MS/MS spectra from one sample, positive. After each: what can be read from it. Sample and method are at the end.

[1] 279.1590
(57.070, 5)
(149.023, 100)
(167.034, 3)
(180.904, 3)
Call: Ion C16H23O4+, likely [M+H]+ of C16H22O4; structure open. Likely class: Benzene and substituted derivatives.
Peak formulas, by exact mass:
- m/z 149.023 C8H5O3+
- m/z 57.070 C4H9+
Candidates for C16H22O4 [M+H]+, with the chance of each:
- Dibutyl phthalate, CCCCOC(=O)c1ccccc1C(=O)OCCCC 41%
- Octyl hydrogen phthalate, CCCCCCCCOC(=O)c1ccccc1C(=O)O 11%
- Diisobutyl phthalate, CC(C)COC(=O)c1ccccc1C(=O)OCC(C)C 6%
- Butyl isobutyl phthalate, CCCCOC(=O)c1ccccc1C(=O)OCC(C)C 5%
- none of these 37%

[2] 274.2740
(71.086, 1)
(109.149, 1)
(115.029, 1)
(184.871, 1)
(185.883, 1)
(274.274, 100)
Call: Ion formula probably C16H36NO2+.

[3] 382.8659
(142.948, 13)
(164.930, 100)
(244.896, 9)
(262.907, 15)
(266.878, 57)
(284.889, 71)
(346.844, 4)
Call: Reads as inorganic or metal-containing ion.

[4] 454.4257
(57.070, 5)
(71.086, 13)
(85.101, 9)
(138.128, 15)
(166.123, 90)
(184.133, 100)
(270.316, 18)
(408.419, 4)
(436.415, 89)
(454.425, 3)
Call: Tentatively 10-(octadecylamino)-10-oxodecanoic acid, CCCCCCCCCCCCCCCCCCNC(=O)CCCCCCCCC(=O)O or a related isomer (C28H55NO3, [M+H]+). Likely class: Fatty Acyls.
Peak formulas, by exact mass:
- m/z 454.425 C28H56NO3+ precursor
- m/z 436.415 C28H54NO2+ (loss of H2O)
- m/z 408.419 C27H54NO+ (loss of CH2O2)
- m/z 270.316 C18H40N+
- m/z 184.133 C10H18NO2+
- m/z 166.123 C10H16NO+
- m/z 138.128 C9H16N+
- m/z 85.101 C6H13+
- m/z 71.086 C5H11+
- m/z 57.070 C4H9+
Candidates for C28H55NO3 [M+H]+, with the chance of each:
- 10-(octadecylamino)-10-oxodecanoic acid, CCCCCCCCCCCCCCCCCCNC(=O)CCCCCCCCC(=O)O 70%
- none of these 30%

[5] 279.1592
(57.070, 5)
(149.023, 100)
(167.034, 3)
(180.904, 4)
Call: Ion C16H23O4+, likely [M+H]+ of C16H22O4; structure open. Likely class: Benzene and substituted derivatives.
Peak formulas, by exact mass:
- m/z 149.023 C8H5O3+
- m/z 57.070 C4H9+
Candidates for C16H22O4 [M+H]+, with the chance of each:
- Dibutyl phthalate, CCCCOC(=O)c1ccccc1C(=O)OCCCC 47%
- Octyl hydrogen phthalate, CCCCCCCCOC(=O)c1ccccc1C(=O)O 10%
- Diisobutyl phthalate, CC(C)COC(=O)c1ccccc1C(=O)OCC(C)C 7%
- none of these 36%

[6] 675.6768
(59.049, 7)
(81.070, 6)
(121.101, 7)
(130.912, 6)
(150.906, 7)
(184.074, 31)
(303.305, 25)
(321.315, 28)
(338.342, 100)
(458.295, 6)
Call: Possibly a dimer of the ion at 338.342. Fragments with one fitting formula: 121.101 C9H13+, 81.070 C6H9+, 59.049 C3H7O+. No confident formula. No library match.

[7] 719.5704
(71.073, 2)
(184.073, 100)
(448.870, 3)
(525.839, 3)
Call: Ion C39H80N2O7P+, likely [M+H]+ of C39H79N2O7P; structure open.
Peak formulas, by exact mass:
- m/z 184.073 C5H15NO4P+

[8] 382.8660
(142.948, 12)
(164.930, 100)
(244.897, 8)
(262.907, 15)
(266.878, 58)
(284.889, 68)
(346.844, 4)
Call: Reads as inorganic or metal-containing ion.

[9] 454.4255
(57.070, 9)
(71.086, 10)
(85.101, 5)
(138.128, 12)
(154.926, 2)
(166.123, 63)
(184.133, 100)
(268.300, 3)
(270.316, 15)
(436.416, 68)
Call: Tentatively 10-(octadecylamino)-10-oxodecanoic acid, CCCCCCCCCCCCCCCCCCNC(=O)CCCCCCCCC(=O)O or a related isomer (C28H55NO3, [M+H]+). Likely class: Fatty Acyls.
Peak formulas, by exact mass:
- m/z 436.416 C28H54NO2+ (loss of H2O)
- m/z 270.316 C18H40N+
- m/z 184.133 C10H18NO2+
- m/z 166.123 C10H16NO+
- m/z 138.128 C9H16N+
- m/z 85.101 C6H13+
- m/z 71.086 C5H11+
- m/z 57.070 C4H9+
Candidates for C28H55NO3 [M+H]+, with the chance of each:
- 10-(octadecylamino)-10-oxodecanoic acid, CCCCCCCCCCCCCCCCCCNC(=O)CCCCCCCCC(=O)O 70%
- none of these 30%

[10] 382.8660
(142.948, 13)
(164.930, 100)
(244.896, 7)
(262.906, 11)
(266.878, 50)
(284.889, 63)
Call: Reads as inorganic or metal-containing ion.

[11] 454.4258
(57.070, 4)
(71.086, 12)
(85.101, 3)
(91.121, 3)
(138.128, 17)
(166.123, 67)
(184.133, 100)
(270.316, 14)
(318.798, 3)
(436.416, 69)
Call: Tentatively 10-(octadecylamino)-10-oxodecanoic acid, CCCCCCCCCCCCCCCCCCNC(=O)CCCCCCCCC(=O)O or a related isomer (C28H55NO3, [M+H]+). Likely class: Fatty Acyls.
Peak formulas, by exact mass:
- m/z 436.416 C28H54NO2+ (loss of H2O)
- m/z 270.316 C18H40N+
- m/z 184.133 C10H18NO2+
- m/z 166.123 C10H16NO+
- m/z 138.128 C9H16N+
- m/z 71.086 C5H11+
- m/z 57.070 C4H9+
Candidates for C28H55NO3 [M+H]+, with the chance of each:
- 10-(octadecylamino)-10-oxodecanoic acid, CCCCCCCCCCCCCCCCCCNC(=O)CCCCCCCCC(=O)O 70%
- none of these 30%

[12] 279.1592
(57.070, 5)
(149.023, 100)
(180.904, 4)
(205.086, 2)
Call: Tentatively Dibutyl phthalate, CCCCOC(=O)c1ccccc1C(=O)OCCCC or a related isomer (C16H22O4, [M+H]+). Likely class: Benzene and substituted derivatives.
Peak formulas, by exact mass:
- m/z 149.023 C8H5O3+
- m/z 57.070 C4H9+
Candidates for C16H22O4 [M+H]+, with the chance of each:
- Dibutyl phthalate, CCCCOC(=O)c1ccccc1C(=O)OCCCC 38%
- Octyl hydrogen phthalate, CCCCCCCCOC(=O)c1ccccc1C(=O)O 11%
- Diisobutyl phthalate, CC(C)COC(=O)c1ccccc1C(=O)OCC(C)C 6%
- Butyl isobutyl phthalate, CCCCOC(=O)c1ccccc1C(=O)OCC(C)C 5%
- none of these 40%

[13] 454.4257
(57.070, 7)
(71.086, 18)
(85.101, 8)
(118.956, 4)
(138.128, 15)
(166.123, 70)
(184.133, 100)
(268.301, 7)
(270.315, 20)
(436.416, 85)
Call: Tentatively 10-(octadecylamino)-10-oxodecanoic acid, CCCCCCCCCCCCCCCCCCNC(=O)CCCCCCCCC(=O)O or a related isomer (C28H55NO3, [M+H]+). Likely class: Fatty Acyls.
Peak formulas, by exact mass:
- m/z 436.416 C28H54NO2+ (loss of H2O)
- m/z 270.315 C18H40N+
- m/z 268.301 C18H38N+
- m/z 184.133 C10H18NO2+
- m/z 166.123 C10H16NO+
- m/z 138.128 C9H16N+
- m/z 85.101 C6H13+
- m/z 71.086 C5H11+
- m/z 57.070 C4H9+
Candidates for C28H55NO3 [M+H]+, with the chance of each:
- 10-(octadecylamino)-10-oxodecanoic acid, CCCCCCCCCCCCCCCCCCNC(=O)CCCCCCCCC(=O)O 70%
- none of these 30%

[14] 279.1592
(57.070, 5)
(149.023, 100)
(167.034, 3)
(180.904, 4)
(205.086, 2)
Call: Ion C16H23O4+, likely [M+H]+ of C16H22O4; structure open.
Peak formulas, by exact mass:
- m/z 149.023 C8H5O3+
- m/z 57.070 C4H9+
Candidates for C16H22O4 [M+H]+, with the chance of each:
- Dibutyl phthalate, CCCCOC(=O)c1ccccc1C(=O)OCCCC 47%
- Octyl hydrogen phthalate, CCCCCCCCOC(=O)c1ccccc1C(=O)O 9%
- Butyl isobutyl phthalate, CCCCOC(=O)c1ccccc1C(=O)OCC(C)C 7%
- Diisobutyl phthalate, CC(C)COC(=O)c1ccccc1C(=O)OCC(C)C 6%
- none of these 31%

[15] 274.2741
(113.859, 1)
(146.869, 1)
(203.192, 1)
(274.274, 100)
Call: Ion formula probably C16H36NO2+.

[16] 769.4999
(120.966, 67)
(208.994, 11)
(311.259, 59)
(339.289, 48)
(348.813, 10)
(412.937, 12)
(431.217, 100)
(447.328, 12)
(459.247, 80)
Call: Ion formula probably C40H75NaO10P+. Likely class: Glycerophospholipids.
Peak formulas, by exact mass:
- m/z 459.247 C21H41NaO7P+
- m/z 431.217 C19H37NaO7P+
- m/z 311.259 C19H35O3+

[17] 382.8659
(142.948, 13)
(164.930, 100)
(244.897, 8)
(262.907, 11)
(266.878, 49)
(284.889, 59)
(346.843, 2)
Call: Reads as inorganic or metal-containing ion.

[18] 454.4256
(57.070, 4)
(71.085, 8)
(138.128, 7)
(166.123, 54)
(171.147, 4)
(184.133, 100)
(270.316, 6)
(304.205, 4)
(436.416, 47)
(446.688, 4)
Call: Tentatively 10-(octadecylamino)-10-oxodecanoic acid, CCCCCCCCCCCCCCCCCCNC(=O)CCCCCCCCC(=O)O or a related isomer (C28H55NO3, [M+H]+).
Peak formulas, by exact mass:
- m/z 436.416 C28H54NO2+ (loss of H2O)
- m/z 270.316 C18H40N+
- m/z 184.133 C10H18NO2+
- m/z 166.123 C10H16NO+
- m/z 138.128 C9H16N+
- m/z 71.085 C5H11+
Candidates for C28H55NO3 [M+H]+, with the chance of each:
- 10-(octadecylamino)-10-oxodecanoic acid, CCCCCCCCCCCCCCCCCCNC(=O)CCCCCCCCC(=O)O 69%
- none of these 31%

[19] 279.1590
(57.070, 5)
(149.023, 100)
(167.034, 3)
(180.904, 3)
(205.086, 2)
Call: Ion C16H23O4+, likely [M+H]+ of C16H22O4; structure open. Likely class: Benzene and substituted derivatives.
Peak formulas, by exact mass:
- m/z 149.023 C8H5O3+
- m/z 57.070 C4H9+
Candidates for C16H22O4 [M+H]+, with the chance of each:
- Dibutyl phthalate, CCCCOC(=O)c1ccccc1C(=O)OCCCC 48%
- Octyl hydrogen phthalate, CCCCCCCCOC(=O)c1ccccc1C(=O)O 9%
- Diisobutyl phthalate, CC(C)COC(=O)c1ccccc1C(=O)OCC(C)C 5%
- Butyl isobutyl phthalate, CCCCOC(=O)c1ccccc1C(=O)OCC(C)C 5%
- none of these 33%

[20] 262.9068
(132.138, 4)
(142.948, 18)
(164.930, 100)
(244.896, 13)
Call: Reads as inorganic or metal-containing ion.

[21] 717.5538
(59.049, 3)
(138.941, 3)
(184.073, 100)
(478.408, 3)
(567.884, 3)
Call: Ion C39H78N2O7P+, likely [M+H]+ of C39H77N2O7P; structure open.
Peak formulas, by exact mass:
- m/z 184.073 C5H15NO4P+

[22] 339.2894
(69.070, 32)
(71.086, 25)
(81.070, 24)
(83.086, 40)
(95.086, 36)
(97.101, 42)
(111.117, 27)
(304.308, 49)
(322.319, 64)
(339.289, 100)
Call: Ion formula C21H39O3+; adduct and structure open. Likely class: Glycerolipids.
Peak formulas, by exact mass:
- m/z 339.289 C21H39O3+ precursor
- m/z 111.117 C8H15+
- m/z 97.101 C7H13+
- m/z 95.086 C7H11+
- m/z 83.086 C6H11+
- m/z 81.070 C6H9+
- m/z 71.086 C5H11+
- m/z 69.070 C5H9+

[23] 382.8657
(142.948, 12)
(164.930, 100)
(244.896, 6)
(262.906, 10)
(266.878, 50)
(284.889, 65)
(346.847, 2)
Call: Reads as inorganic or metal-containing ion.

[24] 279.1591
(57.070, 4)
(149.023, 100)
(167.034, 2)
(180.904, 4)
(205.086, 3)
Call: Tentatively Dibutyl phthalate, CCCCOC(=O)c1ccccc1C(=O)OCCCC or a related isomer (C16H22O4, [M+H]+).
Peak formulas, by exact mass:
- m/z 149.023 C8H5O3+
Candidates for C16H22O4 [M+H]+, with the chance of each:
- Dibutyl phthalate, CCCCOC(=O)c1ccccc1C(=O)OCCCC 67%
- Diisobutyl phthalate, CC(C)COC(=O)c1ccccc1C(=O)OCC(C)C 9%
- none of these 24%

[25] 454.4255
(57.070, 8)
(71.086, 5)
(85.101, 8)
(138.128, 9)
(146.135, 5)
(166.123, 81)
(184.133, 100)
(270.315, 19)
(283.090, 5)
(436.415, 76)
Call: Tentatively 10-(octadecylamino)-10-oxodecanoic acid, CCCCCCCCCCCCCCCCCCNC(=O)CCCCCCCCC(=O)O or a related isomer (C28H55NO3, [M+H]+).
Peak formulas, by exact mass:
- m/z 436.415 C28H54NO2+ (loss of H2O)
- m/z 270.315 C18H40N+
- m/z 184.133 C10H18NO2+
- m/z 166.123 C10H16NO+
- m/z 138.128 C9H16N+
- m/z 85.101 C6H13+
- m/z 71.086 C5H11+
- m/z 57.070 C4H9+
Candidates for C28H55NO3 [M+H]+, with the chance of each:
- 10-(octadecylamino)-10-oxodecanoic acid, CCCCCCCCCCCCCCCCCCNC(=O)CCCCCCCCC(=O)O 70%
- none of these 30%

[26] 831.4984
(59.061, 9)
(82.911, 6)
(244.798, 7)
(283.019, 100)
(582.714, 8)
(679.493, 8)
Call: Ion formula probably C41H77NaO13P+.
Peak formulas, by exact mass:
- m/z 679.493 C36H72O9P+
- m/z 283.019 C6H13NaO9P+

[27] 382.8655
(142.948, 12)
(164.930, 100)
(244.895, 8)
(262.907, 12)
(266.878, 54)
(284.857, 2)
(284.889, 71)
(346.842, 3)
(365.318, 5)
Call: Reads as inorganic or metal-containing ion.

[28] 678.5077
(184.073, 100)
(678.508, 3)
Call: Ion C36H73NO8P+, likely [M+H]+ of C36H72NO8P; structure open. Likely class: Glycerophospholipids.
Peak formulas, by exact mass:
- m/z 678.508 C36H73NO8P+ precursor
- m/z 184.073 C5H15NO4P+
Candidates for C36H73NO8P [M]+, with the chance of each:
- CCCCCCCCCCCCC(=O)OCC(COP(=O)(OCC)OCC[N+](C)(C)C)OC(=O)CCCCCCCCCCCC 6%
- none of these 94%

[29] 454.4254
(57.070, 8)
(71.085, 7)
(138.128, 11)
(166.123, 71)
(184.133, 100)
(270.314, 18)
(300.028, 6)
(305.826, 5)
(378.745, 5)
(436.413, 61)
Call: Tentatively 10-(octadecylamino)-10-oxodecanoic acid, CCCCCCCCCCCCCCCCCCNC(=O)CCCCCCCCC(=O)O or a related isomer (C28H55NO3, [M+H]+). Likely class: Fatty Acyls.
Peak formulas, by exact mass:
- m/z 436.413 C28H54NO2+ (loss of H2O)
- m/z 184.133 C10H18NO2+
- m/z 166.123 C10H16NO+
- m/z 138.128 C9H16N+
- m/z 71.085 C5H11+
- m/z 57.070 C4H9+
Candidates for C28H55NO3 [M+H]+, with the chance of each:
- 10-(octadecylamino)-10-oxodecanoic acid, CCCCCCCCCCCCCCCCCCNC(=O)CCCCCCCCC(=O)O 70%
- none of these 30%

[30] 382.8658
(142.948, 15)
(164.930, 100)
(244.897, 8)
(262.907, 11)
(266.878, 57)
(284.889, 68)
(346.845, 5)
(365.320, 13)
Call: Reads as inorganic or metal-containing ion.

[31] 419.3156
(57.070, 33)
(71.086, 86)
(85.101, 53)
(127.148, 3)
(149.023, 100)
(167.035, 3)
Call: Candidate ion formulas, none certain: C26H43O4+ (76% of fragment height). If right, neutral C26H42O4, [M+H]+. Assuming C26H43O4+: main product ions: 149.023 C8H5O3+, 85.101 C6H13+, 71.086 C5H11+, 57.070 C4H9+. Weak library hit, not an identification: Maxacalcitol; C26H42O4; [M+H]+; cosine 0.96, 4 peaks. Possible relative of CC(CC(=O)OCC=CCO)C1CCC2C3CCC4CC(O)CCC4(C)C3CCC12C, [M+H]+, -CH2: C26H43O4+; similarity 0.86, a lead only.

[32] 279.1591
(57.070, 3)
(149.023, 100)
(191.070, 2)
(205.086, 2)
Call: Tentatively Dibutyl phthalate, CCCCOC(=O)c1ccccc1C(=O)OCCCC or a related isomer (C16H22O4, [M+H]+). Likely class: Benzene and substituted derivatives.
Peak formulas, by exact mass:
- m/z 149.023 C8H5O3+
Candidates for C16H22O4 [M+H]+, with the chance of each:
- Dibutyl phthalate, CCCCOC(=O)c1ccccc1C(=O)OCCCC 67%
- Diisobutyl phthalate, CC(C)COC(=O)c1ccccc1C(=O)OCC(C)C 9%
- none of these 24%

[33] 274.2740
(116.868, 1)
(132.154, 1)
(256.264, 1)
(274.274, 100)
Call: Ion formula C16H36NO2+; adduct and structure open.

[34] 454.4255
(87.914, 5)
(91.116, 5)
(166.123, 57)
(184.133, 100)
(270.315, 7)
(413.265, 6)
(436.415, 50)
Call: Tentatively 10-(octadecylamino)-10-oxodecanoic acid, CCCCCCCCCCCCCCCCCCNC(=O)CCCCCCCCC(=O)O or a related isomer (C28H55NO3, [M+H]+). Likely class: Fatty Acyls.
Peak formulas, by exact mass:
- m/z 436.415 C28H54NO2+ (loss of H2O)
- m/z 270.315 C18H40N+
- m/z 184.133 C10H18NO2+
- m/z 166.123 C10H16NO+
Candidates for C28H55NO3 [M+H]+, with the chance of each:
- 10-(octadecylamino)-10-oxodecanoic acid, CCCCCCCCCCCCCCCCCCNC(=O)CCCCCCCCC(=O)O 69%
- none of these 31%

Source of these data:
Sample origin: Homo sapiens
Acquired on: Thermo Q Exactive Orbitrap
Method: positive polarity, reversed-phase C18
Extract: butanol-methanol (1:1)
Strain: LNCaP AI
Material: LNCaP AI cells
Sample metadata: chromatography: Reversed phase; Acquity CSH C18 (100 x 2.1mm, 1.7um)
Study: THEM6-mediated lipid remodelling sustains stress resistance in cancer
